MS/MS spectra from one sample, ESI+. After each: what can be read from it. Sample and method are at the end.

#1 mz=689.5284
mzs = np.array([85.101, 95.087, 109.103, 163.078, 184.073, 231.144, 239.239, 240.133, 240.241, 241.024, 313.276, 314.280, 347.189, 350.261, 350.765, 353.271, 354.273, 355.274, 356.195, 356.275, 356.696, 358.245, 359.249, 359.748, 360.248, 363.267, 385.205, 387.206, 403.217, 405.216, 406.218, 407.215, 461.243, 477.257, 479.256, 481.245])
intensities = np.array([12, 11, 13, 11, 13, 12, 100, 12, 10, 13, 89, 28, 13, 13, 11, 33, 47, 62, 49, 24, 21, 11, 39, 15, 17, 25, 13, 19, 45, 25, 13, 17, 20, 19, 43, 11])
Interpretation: Low-mass fragments fit 109.103 C8H13+, 95.087 C7H11+, 85.101 C6H13+. Eluted at 8.0 min.

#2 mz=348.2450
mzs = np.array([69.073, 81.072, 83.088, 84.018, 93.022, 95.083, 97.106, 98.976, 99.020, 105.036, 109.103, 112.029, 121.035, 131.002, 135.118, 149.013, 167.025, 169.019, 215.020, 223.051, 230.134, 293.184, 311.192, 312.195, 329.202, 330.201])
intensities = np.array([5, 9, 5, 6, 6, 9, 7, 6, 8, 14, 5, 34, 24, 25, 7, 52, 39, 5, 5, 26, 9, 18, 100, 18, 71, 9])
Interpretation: Low-mass fragments fit 109.103 C8H13+, 81.072 C6H9+. Eluted at 7.3 min.

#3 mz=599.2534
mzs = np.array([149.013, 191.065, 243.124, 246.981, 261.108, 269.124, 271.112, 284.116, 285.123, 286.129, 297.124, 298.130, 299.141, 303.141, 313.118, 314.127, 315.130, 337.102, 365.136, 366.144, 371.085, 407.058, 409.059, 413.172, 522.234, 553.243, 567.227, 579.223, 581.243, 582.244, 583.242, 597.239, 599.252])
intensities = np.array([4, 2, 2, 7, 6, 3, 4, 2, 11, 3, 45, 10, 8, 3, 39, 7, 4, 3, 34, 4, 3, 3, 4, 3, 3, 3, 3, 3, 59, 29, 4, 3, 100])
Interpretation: C33H35N4O7+; most likely C33H34N4O7 as [M+H]+. No structure assigned. Likely class: Tetrapyrroles and derivatives. Confidence 0.85. Eluted at 4.5 min.
Peak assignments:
  599.252 C33H35N4O7+ precursor
  581.243 C33H33N4O6+ (H2O lost)
  567.227 C32H31N4O6+ (CH4O lost)
  553.243 C32H33N4O5+ (CH2O2 lost)
  413.172 C22H25N2O6+
  371.085 C18H15N2O7+
  315.130 C12H19N4O6+
  303.141 C21H19O2+
  284.116 C13H18NO6+
  261.108 C10H17N2O6+

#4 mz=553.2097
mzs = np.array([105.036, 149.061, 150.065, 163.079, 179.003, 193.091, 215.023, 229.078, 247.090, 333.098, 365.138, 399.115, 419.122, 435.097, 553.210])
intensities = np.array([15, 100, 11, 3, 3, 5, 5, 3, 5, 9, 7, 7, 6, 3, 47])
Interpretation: Tentative composition C28H34NaO10+. A better scan would help confirm this. Confidence 0.68. Eluted at 6.7 min.
Peak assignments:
  553.210 C28H34NaO10+ precursor
  149.061 C9H9O2+

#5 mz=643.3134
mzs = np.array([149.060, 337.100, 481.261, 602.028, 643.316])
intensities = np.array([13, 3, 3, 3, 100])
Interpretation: C26H52NaO16+; most likely C26H52O16 as [M+Na]+. No structure assigned. Another ion of the same compound would help confirm this. Confidence 0.84. Eluted at 3.0 min.
Peak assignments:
  643.316 C26H52NaO16+ precursor
  481.261 C20H42NaO11+

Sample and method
Organism: Homo sapiens
Acquired on: maXis
Preparation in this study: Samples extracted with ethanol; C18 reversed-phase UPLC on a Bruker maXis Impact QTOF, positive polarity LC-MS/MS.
Method: C18 RP-UPLC maXis Impact positive mode
Clinical group: healthy late preterm infant
Material: feces
Keywords: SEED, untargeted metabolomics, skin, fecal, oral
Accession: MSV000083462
